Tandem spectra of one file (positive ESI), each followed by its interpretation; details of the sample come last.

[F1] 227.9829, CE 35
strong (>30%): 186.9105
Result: Likely inorganic or metal-containing ion. RT = 2.9 min

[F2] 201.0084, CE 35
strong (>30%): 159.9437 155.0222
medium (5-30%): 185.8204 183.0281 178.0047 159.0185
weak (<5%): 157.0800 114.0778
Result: Likely inorganic or metal-containing ion. This scan alone may not settle the call. RT = 3.0 min

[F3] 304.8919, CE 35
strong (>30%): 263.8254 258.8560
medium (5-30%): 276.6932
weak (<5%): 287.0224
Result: Likely inorganic or metal-containing ion. RT = 3.0 min

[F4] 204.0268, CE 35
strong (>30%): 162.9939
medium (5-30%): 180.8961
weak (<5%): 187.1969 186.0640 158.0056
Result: Likely inorganic or metal-containing ion. This scan alone may not settle the call. RT = 3.0 min

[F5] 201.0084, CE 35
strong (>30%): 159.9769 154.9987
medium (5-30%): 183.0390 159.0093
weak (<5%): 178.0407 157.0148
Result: Likely inorganic or metal-containing ion. This scan alone may not settle the call. RT = 3.0 min

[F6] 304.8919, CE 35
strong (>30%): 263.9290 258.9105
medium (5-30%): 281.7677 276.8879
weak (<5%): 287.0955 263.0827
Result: Likely inorganic or metal-containing ion. RT = 3.0 min

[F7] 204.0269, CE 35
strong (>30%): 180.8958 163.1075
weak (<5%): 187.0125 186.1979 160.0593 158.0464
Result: Likely inorganic or metal-containing ion. This scan alone may not settle the call. RT = 3.0 min

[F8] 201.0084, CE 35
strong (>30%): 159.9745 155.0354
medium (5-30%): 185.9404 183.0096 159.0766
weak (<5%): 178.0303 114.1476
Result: Likely inorganic or metal-containing ion. This scan alone may not settle the call. RT = 3.0 min

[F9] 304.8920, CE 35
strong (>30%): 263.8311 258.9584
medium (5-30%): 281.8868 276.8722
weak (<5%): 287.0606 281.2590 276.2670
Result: Likely inorganic or metal-containing ion. RT = 3.0 min

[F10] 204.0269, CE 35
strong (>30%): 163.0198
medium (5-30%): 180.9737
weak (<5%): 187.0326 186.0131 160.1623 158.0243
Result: Likely inorganic or metal-containing ion. This scan alone may not settle the call. RT = 3.1 min

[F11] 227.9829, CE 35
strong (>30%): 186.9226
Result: Likely inorganic or metal-containing ion. RT = 3.1 min

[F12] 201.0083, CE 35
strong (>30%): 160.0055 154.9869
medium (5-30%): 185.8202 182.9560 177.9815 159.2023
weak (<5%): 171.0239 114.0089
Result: Likely inorganic or metal-containing ion. This scan alone may not settle the call. RT = 3.1 min

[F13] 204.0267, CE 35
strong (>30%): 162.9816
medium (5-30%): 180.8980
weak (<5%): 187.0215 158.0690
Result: Likely inorganic or metal-containing ion. RT = 3.1 min

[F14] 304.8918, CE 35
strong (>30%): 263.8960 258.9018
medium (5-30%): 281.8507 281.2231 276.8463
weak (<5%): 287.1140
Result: Likely inorganic or metal-containing ion. RT = 3.1 min

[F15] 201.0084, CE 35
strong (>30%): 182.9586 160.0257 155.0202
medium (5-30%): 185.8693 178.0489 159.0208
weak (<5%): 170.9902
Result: Likely inorganic or metal-containing ion. This scan alone may not settle the call. RT = 3.1 min

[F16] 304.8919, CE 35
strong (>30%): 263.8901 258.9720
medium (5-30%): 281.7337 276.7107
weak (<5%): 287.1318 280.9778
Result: Likely inorganic or metal-containing ion. RT = 3.1 min

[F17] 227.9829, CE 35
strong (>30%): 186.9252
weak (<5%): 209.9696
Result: Likely inorganic or metal-containing ion. RT = 3.2 min

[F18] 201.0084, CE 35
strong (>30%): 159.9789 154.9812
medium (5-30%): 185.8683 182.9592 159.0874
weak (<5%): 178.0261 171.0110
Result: Likely inorganic or metal-containing ion. This scan alone may not settle the call. RT = 3.2 min

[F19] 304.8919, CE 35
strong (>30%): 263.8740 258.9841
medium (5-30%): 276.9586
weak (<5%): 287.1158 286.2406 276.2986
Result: Likely inorganic or metal-containing ion. RT = 3.2 min

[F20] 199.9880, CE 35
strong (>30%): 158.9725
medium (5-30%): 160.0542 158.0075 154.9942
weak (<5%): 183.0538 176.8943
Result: Likely inorganic or metal-containing ion. This scan alone may not settle the call. RT = 3.2 min

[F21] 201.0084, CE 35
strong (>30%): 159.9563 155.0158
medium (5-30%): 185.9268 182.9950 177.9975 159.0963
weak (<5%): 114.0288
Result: Likely inorganic or metal-containing ion. This scan alone may not settle the call. RT = 3.2 min

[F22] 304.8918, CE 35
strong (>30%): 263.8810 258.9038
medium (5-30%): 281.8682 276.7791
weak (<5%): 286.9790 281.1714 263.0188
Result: Likely inorganic or metal-containing ion. This scan alone may not settle the call. RT = 3.2 min

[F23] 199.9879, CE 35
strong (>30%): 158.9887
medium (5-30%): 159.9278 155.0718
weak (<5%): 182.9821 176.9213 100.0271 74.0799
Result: Likely inorganic or metal-containing ion. This scan alone may not settle the call. RT = 3.2 min

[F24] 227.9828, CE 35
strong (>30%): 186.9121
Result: Likely inorganic or metal-containing ion. RT = 3.2 min

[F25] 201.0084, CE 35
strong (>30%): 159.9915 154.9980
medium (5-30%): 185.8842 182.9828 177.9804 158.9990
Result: Likely inorganic or metal-containing ion. This scan alone may not settle the call. RT = 3.2 min

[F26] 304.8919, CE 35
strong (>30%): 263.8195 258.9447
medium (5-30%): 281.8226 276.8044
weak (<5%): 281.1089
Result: Likely inorganic or metal-containing ion. RT = 3.3 min

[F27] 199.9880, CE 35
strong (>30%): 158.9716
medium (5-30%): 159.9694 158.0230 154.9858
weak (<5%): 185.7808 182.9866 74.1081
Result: Likely inorganic or metal-containing ion. RT = 3.3 min

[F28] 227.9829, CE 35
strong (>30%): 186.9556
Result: Likely inorganic or metal-containing ion. RT = 3.3 min

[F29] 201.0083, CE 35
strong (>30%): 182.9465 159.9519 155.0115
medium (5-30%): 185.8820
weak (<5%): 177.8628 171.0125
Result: Likely inorganic or metal-containing ion. RT = 3.3 min

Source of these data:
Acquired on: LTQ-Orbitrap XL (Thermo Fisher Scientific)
Run details: a blank or control run
Study: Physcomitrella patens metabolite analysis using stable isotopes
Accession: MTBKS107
